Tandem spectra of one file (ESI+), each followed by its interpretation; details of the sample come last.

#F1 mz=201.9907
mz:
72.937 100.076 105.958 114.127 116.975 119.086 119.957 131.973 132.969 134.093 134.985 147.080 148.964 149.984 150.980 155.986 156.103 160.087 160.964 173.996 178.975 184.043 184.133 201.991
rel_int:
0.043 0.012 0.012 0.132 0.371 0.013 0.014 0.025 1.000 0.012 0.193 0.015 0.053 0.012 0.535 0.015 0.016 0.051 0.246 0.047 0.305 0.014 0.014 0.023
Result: Reads as inorganic or metal-containing ion. It comes off at 8.8 min.

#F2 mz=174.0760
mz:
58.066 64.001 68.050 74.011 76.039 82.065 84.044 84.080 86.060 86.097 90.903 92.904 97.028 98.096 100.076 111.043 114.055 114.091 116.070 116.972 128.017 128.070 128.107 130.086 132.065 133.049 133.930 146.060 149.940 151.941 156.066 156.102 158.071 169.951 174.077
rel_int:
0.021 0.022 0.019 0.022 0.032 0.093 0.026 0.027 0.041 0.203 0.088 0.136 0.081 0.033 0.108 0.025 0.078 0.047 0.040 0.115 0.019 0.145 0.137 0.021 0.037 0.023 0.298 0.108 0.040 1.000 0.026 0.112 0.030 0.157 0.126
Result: Tentative composition C7H12NO4+. This spectrum alone may not be enough to confirm it. Much of the strong signal is not assigned to this ion. It comes off at 8.8 min.

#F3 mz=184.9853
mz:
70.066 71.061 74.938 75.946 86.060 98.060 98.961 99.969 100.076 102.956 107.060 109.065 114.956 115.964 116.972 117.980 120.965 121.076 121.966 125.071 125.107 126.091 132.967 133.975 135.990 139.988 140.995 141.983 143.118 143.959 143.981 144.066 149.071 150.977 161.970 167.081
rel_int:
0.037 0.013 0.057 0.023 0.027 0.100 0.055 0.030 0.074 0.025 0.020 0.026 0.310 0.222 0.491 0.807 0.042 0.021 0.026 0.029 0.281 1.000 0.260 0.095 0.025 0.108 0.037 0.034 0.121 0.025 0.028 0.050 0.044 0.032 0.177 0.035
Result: Reads as inorganic or metal-containing ion. It comes off at 8.8 min.

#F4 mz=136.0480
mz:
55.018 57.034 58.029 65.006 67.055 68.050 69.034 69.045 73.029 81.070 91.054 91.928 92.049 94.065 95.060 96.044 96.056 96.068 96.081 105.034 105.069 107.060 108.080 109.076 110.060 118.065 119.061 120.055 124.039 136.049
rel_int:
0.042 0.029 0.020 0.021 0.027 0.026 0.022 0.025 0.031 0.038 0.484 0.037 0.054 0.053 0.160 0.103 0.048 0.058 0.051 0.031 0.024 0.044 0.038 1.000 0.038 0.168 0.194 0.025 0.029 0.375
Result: No confident formula. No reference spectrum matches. It comes off at 8.8 min.

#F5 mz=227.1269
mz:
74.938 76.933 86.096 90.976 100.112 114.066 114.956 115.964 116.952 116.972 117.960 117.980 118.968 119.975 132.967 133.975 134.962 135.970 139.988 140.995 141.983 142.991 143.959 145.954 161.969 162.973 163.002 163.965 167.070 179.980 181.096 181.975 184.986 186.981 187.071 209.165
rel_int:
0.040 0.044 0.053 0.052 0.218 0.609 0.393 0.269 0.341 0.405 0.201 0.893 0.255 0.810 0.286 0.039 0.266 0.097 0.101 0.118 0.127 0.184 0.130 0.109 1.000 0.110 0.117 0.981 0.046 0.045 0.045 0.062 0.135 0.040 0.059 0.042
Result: Tentative composition C12H19O4+. This spectrum alone may not be enough to confirm it. Much of the strong signal is not assigned to this ion. It comes off at 8.8 min.

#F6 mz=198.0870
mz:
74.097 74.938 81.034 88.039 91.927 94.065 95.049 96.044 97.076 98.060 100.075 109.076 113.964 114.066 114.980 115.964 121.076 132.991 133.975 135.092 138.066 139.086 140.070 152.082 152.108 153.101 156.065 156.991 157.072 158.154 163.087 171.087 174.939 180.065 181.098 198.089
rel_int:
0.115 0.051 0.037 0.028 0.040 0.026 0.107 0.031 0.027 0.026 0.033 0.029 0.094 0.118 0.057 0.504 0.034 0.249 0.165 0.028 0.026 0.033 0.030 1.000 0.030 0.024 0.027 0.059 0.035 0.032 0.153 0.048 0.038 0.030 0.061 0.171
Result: Tentative composition C8H12N3O3+. This spectrum alone may not be enough to confirm it. It comes off at 8.9 min.
Ranked candidates for C8H11N3O3 [M+H]+: N-Acetylhistidine, CC(=O)NC(Cc1cnc[nH]1)C(=O)O, p=0.52; 2-[(1,5-dimethylpyrazole-3-carbonyl)amino]acetic acid, Cc1cc(C(=O)NCC(=O)O)nn1C, p=0.04; something else, p=0.44
Peak assignments: m/z 198.089 C8H12N3O3+ precursor; m/z 152.082 C7H10N3O+; m/z 114.066 C4H8N3O+; m/z 95.049 C6H7O+

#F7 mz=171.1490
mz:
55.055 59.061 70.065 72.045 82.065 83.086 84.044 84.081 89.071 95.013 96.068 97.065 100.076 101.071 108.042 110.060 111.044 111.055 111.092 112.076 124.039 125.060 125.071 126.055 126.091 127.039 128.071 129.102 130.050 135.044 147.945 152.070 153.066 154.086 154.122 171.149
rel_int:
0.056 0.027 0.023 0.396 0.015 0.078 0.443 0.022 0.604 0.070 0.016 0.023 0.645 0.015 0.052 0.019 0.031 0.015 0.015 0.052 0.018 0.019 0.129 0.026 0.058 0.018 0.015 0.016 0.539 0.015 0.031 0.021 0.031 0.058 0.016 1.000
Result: Tentatively 3-Cyclohexyl-1,1-dimethylurea, CN(C)C(=O)NC1CCCCC1 or a related isomer (C9H18N2O, [M+H]+). It comes off at 8.9 min.
Ranked candidates for C9H18N2O [M+H]+: 3-Cyclohexyl-1,1-dimethylurea, CN(C)C(=O)NC1CCCCC1, p=0.43; something else, p=0.57
Peak assignments: m/z 171.149 C9H19N2O+ precursor; m/z 126.091 C7H12NO+; m/z 112.076 C6H10NO+; m/z 100.076 C5H10NO+; m/z 89.071 C3H9N2O+; m/z 84.044 C4H6NO+; m/z 83.086 C6H11+; m/z 72.045 C3H6NO+; m/z 59.061 C2H7N2+; m/z 55.055 C4H7+

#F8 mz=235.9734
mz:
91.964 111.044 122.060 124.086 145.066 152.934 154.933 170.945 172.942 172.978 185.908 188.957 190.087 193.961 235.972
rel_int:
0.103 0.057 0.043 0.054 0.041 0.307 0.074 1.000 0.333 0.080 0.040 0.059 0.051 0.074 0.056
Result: Reads as inorganic or metal-containing ion. It comes off at 8.9 min.

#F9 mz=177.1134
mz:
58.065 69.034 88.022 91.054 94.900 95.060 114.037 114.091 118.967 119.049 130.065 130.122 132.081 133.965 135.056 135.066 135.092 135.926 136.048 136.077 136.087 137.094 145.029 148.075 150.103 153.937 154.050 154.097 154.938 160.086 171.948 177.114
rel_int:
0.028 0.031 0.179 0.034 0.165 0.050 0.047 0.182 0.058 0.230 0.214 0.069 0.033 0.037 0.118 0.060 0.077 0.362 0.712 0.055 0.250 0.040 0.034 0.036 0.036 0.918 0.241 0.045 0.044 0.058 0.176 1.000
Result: Tentative composition C9H13N4+. This ion alone may not settle the call. It comes off at 8.9 min.

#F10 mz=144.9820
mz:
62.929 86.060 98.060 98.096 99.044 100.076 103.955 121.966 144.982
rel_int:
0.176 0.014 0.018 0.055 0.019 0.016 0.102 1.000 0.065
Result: Reads as inorganic or metal-containing ion. It comes off at 8.9 min.

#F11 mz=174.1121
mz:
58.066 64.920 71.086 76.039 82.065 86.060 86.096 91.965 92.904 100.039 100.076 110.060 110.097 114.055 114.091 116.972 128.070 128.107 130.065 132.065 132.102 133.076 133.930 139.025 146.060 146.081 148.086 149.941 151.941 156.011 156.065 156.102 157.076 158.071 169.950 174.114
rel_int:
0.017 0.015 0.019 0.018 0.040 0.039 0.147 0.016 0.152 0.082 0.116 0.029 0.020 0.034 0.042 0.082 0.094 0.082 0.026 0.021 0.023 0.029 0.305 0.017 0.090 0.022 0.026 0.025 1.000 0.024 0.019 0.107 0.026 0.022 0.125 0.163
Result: C8H16NO3+; most likely C8H15NO3 as [M+H]+. No structure assigned. Much of the strong signal is not assigned to this ion. It comes off at 8.9 min.

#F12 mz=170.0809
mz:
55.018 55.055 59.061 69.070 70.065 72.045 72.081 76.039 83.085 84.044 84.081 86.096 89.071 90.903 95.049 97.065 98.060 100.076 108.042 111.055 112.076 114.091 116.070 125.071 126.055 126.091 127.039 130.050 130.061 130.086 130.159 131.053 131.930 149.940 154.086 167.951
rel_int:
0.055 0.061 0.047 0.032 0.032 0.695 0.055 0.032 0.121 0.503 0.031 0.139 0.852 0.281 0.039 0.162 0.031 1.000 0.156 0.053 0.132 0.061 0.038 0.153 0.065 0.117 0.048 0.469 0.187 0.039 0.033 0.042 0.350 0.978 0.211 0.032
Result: Composition C8H12NO3+; not identified further. This scan alone may not settle the call. It comes off at 8.9 min.
Peak assignments: m/z 130.050 C5H8NO3+; m/z 127.039 C6H7O3+; m/z 126.091 C7H12NO+; m/z 126.055 C6H8NO2+; m/z 114.091 C6H12NO+; m/z 112.076 C6H10NO+; m/z 100.076 C5H10NO+; m/z 97.065 C6H9O+; m/z 86.096 C5H12N+; m/z 84.044 C4H6NO+; m/z 83.085 C6H11+; m/z 72.081 C4H10N+; m/z 72.045 C3H6NO+; m/z 55.055 C4H7+; m/z 55.018 C3H3O+

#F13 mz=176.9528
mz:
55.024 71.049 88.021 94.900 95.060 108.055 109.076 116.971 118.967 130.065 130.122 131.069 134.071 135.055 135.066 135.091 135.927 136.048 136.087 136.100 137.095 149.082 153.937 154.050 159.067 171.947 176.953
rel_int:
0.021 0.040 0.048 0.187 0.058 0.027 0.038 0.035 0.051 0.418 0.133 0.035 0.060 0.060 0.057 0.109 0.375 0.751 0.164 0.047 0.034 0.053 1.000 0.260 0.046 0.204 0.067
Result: No confident formula. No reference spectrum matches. It comes off at 9.0 min.

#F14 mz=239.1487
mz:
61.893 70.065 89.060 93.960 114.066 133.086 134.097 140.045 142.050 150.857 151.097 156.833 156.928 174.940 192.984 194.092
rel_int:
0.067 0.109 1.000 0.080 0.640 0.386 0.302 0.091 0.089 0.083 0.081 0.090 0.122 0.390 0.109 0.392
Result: Fragments with one fitting formula: 151.097 C6H15O4+, 140.045 C5H6N3O2+, 134.097 C9H12N+, 133.086 C6H13O3+, 114.066 C4H8N3O+, 89.060 C4H9O2+, 70.065 C4H8N+. Commonly read as 133.086 (polyethylene glycol unit), 89.060 (polyethylene glycol unit), though other structures fit. No confident formula. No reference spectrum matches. It comes off at 9.0 min.

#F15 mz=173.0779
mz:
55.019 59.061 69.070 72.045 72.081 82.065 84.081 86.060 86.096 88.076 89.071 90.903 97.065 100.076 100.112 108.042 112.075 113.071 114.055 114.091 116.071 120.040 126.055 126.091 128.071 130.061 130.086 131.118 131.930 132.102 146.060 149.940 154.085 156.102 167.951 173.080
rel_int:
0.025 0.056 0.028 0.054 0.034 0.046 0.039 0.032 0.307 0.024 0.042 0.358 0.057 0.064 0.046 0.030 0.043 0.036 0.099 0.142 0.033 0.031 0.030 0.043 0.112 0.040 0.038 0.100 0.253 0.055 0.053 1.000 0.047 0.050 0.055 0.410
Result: Reads as inorganic or metal-containing ion. This scan alone may not settle the call. It comes off at 9.0 min.

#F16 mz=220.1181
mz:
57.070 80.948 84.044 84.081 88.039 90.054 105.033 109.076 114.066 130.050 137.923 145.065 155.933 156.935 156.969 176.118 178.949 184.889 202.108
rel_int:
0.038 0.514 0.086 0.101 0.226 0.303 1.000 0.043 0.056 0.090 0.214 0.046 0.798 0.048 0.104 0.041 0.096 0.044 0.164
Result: Tentatively pantothenic acid, CC(C)(CO)C(O)C(=O)NCCC(=O)O (C9H17NO5, [M+H]+). Class: Carboxylic acids and derivatives. It comes off at 9.0 min.
Ranked candidates for C9H17NO5 [M+H]+: pantothenic acid, CC(C)(CO)C(O)C(=O)NCCC(=O)O, p=0.63; something else, p=0.37
Peak assignments: m/z 202.108 C9H16NO4+; m/z 130.050 C5H8NO3+; m/z 105.033 C7H5O+; m/z 90.054 C3H8NO2+; m/z 88.039 C3H6NO2+; m/z 84.081 C5H10N+; m/z 84.044 C4H6NO+

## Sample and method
Organism or sample type: Homo sapiens
Instrument: Q Exactive
Material: urine
Method: C18 RP-UHPLC, positive mode, Q Exactive
Project: IIN - Seed Urine Data
Keywords: Urine, Diabetes, Human
